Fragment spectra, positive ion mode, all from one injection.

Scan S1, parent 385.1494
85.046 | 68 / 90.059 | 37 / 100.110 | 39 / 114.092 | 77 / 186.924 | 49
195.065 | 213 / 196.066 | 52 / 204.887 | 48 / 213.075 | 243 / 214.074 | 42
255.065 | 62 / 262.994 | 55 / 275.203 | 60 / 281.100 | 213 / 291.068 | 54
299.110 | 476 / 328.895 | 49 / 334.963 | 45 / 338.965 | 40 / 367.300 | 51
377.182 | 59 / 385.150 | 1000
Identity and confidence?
Tentative composition C16H26NaO9+. Retention 10.9 min.
Fragment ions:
  385.150 = C16H26NaO9+ (precursor)
  299.110 = C12H20NaO7+ loss of C4H6O2
  291.068 = C9H16NaO9+ loss of C7H10
  281.100 = C12H18NaO6+
  213.075 = C10H13O5+
  195.065 = C10H11O4+

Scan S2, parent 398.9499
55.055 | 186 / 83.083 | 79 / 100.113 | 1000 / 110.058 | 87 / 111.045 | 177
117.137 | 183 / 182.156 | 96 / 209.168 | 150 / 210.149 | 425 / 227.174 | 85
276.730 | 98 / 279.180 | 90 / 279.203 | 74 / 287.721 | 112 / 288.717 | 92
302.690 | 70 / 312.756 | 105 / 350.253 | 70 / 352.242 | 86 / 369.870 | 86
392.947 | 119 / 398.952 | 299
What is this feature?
No formula scored well. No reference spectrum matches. Retention 11.0 min.

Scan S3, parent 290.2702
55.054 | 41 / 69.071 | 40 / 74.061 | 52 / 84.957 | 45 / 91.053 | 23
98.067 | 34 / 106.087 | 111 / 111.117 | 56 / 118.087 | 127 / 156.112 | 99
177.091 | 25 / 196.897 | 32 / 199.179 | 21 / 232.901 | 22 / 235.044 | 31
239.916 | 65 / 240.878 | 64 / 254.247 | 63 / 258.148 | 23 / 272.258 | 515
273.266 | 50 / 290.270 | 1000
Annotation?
Tentative composition C16H36NO3+. Retention 11.0 min.
Fragment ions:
  290.270 = C16H36NO3+ (precursor)
  272.258 = C16H34NO2+ loss of H2O
  254.247 = C16H32NO+ loss of 2 H2O
  118.087 = C5H12NO2+
  111.117 = C8H15+
  106.087 = C4H12NO2+
  55.054 = C4H7+

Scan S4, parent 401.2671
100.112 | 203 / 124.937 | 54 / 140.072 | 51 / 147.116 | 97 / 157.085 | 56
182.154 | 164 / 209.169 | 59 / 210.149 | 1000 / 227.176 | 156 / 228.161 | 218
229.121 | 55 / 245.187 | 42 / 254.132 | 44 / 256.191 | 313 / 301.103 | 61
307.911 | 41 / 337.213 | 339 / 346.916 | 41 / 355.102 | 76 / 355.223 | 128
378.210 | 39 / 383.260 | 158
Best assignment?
Losses from the precursor: C2H6O to 355.223. Formula candidates: C20H37N2O6+ (score 0.54, explains 69%). The first would be C20H36N2O6 as [M+H]+. If C20H37N2O6+: assigned ions: 355.223 C18H31N2O5+, 337.213 C18H29N2O4+, 256.191 C14H26NO3+, 245.187 C12H25N2O3+, 228.161 C12H22NO3+, 227.176 C12H23N2O2+, 210.149 C12H20NO2+, 182.154 C11H20NO+, 157.085 C8H13O3+, 147.116 C11H15+, 100.112 C6H14N+. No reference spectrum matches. Retention 11.0 min.

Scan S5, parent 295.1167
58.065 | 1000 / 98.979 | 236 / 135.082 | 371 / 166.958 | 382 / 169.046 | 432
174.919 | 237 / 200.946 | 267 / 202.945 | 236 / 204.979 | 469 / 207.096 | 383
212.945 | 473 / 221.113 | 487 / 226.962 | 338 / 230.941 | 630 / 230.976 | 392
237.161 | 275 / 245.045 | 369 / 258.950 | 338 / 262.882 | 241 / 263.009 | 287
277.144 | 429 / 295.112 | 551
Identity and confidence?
No formula scored well. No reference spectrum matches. Retention 11.0 min.

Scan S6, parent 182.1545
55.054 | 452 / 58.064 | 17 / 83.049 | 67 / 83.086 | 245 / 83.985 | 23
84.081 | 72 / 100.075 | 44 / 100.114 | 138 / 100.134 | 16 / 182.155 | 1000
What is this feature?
Ion C11H20NO+, likely [M+H]+ of C11H19NO; structure open. Retention 11.1 min.
Fragment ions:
  182.155 = C11H20NO+ (precursor)
  84.081 = C5H10N+ loss of C6H10O
  83.086 = C6H11+ loss of C5H9NO
  83.049 = C5H7O+ loss of C6H13N
  55.054 = C4H7+

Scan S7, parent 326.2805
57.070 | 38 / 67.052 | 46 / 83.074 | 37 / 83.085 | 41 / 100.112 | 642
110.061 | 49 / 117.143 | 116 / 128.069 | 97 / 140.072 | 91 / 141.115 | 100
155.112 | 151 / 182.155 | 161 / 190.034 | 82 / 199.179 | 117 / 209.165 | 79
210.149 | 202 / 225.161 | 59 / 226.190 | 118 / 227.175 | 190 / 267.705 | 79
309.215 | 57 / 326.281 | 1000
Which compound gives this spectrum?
Tentative composition C18H36N3O2+. A better scan would help confirm this. Retention 11.2 min.
Fragment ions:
  326.281 = C18H36N3O2+ (precursor)
  227.175 = C12H23N2O2+ loss of C6H13N
  225.161 = C12H21N2O2+
  210.149 = C12H20NO2+
  209.165 = C12H21N2O+
  182.155 = C11H20NO+
  110.061 = C6H8NO+
  100.112 = C6H14N+
  83.085 = C6H11+
  57.070 = C4H9+
Ranked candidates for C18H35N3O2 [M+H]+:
  C=CCCCCNC(=O)CCCCC(=O)NCCCCCCN (in silico) (10%)
  other (90%)

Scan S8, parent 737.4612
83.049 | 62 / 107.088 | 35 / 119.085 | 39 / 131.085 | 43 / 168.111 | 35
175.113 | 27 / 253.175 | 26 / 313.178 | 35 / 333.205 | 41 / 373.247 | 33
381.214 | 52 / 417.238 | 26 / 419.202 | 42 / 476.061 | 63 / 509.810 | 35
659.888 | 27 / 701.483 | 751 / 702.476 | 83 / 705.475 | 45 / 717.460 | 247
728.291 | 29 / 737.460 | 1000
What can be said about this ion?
Losses from the precursor: HCl to 701.483. No formula scored well. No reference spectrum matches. Retention 11.2 min.

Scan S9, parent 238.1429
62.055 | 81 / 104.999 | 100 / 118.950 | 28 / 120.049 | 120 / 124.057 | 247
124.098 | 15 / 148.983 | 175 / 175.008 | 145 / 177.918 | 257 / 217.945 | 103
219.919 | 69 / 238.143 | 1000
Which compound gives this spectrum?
Tentative composition C11H21NNaO3+. Another ion of the same compound would help confirm this. Some main peaks are unassigned, so the spectrum may be mixed. Retention 11.3 min.

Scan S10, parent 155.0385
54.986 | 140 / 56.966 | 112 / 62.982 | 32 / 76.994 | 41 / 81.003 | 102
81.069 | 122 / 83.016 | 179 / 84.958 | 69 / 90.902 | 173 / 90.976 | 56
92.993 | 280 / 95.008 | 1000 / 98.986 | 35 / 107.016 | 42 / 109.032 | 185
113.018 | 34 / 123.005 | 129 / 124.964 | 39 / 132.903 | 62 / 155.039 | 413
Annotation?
Losses from the precursor: CH2O2 to 109.032. No formula scored well. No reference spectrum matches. Retention 11.3 min.

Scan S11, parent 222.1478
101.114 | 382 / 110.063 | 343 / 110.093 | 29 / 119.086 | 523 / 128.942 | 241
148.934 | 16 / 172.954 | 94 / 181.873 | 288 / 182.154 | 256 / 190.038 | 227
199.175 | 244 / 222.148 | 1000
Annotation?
Tentative composition C11H21NNaO2+. Another ion of the same compound would help confirm this. Retention 11.4 min.

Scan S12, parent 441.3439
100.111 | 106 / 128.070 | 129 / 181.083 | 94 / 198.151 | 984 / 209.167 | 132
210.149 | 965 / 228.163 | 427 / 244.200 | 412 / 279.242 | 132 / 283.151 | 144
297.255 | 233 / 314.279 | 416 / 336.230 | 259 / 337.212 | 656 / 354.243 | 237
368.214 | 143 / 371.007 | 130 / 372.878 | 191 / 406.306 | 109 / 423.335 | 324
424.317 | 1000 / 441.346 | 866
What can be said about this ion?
Losses from the precursor: NH3 to 424.317, H2O + NH3 to 406.306. No formula scored well. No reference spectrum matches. Retention 11.4 min.

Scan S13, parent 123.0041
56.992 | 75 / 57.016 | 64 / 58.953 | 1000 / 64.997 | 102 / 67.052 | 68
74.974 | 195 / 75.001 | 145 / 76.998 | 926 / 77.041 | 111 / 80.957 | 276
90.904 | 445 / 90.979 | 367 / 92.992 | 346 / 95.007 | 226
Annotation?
Losses from the precursor: C3H6 to 80.957, CH2O2 to 76.998, CH4S to 75.001. No formula scored well. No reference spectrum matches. Retention 11.4 min.

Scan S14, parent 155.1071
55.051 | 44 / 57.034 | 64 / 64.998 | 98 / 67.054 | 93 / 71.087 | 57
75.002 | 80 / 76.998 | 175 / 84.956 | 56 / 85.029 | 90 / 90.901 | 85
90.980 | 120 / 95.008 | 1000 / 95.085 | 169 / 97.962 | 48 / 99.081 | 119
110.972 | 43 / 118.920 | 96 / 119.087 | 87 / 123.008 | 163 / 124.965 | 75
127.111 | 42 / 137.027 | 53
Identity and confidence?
Tentative composition C9H15O2+. Some main peaks are unassigned, so the spectrum may be mixed. Retention 11.4 min.

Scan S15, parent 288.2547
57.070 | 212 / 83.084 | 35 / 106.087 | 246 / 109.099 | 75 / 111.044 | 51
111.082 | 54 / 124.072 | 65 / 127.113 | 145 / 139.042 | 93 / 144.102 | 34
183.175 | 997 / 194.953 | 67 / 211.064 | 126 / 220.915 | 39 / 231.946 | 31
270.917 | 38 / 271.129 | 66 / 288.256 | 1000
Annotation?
Formula candidates: C16H34NO3+ (score 0.23, explains 37%). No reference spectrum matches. Retention 11.5 min.

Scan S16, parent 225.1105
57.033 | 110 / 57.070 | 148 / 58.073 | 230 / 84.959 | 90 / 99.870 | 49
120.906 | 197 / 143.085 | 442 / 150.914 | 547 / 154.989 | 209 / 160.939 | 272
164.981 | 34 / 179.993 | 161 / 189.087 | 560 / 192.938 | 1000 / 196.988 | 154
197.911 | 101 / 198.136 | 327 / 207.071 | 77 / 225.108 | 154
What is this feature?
No formula scored well. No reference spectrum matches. Retention 11.6 min.

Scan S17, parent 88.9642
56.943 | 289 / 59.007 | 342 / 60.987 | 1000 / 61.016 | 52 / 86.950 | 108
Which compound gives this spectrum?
Reads as inorganic or metal-containing ion. Retention 11.6 min.

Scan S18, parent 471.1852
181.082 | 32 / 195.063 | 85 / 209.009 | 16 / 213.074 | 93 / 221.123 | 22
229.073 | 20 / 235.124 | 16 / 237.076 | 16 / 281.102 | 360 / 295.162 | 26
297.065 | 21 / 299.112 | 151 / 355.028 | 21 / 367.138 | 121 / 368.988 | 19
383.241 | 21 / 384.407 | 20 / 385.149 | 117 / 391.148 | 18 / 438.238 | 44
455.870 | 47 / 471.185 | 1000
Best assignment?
[M+Na]+ of C20H32O11, probably CC(O)CC(=O)OC(C)CC(=O)OC(C)CC(=O)OC(C)CC(=O)OC(C)CC(=O)O. Retention 11.8 min.
Fragment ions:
  471.185 = C20H32NaO11+ (precursor)
  281.102 = C14H17O6+
  237.076 = C12H13O5+
  213.074 = C8H14NaO5+
  209.009 = C9H5O6+
  195.063 = C8H12NaO4+
Ranked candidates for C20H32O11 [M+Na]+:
  CC(O)CC(=O)OC(C)CC(=O)OC(C)CC(=O)OC(C)CC(=O)OC(C)CC(=O)O (75%)
  other (25%)

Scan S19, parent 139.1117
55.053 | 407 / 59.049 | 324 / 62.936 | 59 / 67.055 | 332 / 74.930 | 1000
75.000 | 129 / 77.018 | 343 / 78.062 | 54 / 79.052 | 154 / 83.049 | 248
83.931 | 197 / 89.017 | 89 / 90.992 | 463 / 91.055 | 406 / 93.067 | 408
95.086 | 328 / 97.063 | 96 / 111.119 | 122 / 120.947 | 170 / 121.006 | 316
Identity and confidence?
Tentative composition C9H15O+. Some main peaks are unassigned, so the spectrum may be mixed. Retention 11.8 min.

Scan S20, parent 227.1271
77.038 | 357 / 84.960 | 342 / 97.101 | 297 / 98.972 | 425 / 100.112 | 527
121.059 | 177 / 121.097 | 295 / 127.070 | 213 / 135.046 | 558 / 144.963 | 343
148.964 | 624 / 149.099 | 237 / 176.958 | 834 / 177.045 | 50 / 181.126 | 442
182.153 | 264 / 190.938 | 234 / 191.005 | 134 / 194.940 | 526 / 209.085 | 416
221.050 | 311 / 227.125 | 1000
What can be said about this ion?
No formula scored well. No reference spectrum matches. Retention 11.9 min.

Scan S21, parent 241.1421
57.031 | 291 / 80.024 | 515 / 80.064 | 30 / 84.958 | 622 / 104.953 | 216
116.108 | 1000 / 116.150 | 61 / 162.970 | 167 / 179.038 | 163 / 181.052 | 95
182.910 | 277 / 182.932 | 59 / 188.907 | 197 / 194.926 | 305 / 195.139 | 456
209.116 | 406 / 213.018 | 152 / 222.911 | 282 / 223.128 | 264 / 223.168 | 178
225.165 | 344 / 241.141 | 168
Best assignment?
Losses from the precursor: CH4O to 209.116. No formula scored well. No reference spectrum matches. Retention 11.9 min.

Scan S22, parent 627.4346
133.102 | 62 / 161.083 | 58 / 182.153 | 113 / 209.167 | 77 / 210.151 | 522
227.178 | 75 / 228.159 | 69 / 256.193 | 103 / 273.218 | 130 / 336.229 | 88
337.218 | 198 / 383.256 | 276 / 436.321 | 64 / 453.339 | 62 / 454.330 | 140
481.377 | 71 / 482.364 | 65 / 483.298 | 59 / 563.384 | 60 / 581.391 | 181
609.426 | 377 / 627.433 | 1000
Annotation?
Losses from the precursor: C2H6O to 581.391, C6H10O4 to 481.377. No formula scored well. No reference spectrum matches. Retention 11.9 min.

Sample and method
Source: Mus musculus
Acquired on: 6545 Q-TOF LC/MS
Preparation in this study: BALF extracted with chloroform-methanol-water (1:3:1); LC-MS/MS on Agilent 6545 Q-TOF, Poroshell 120 SB-C18 column (2.1 x 100 mm, 2.7 um), positive electrospray.
Material: bronchoalveolar lavage fluid
Extract: chloroform-methanol-water (1:3:1)
Latitude and longitude as deposited: 40.00 N, 83.02 W
Treatment: sham
Health: ARDS (acute respiratory distress syndrome)
Title: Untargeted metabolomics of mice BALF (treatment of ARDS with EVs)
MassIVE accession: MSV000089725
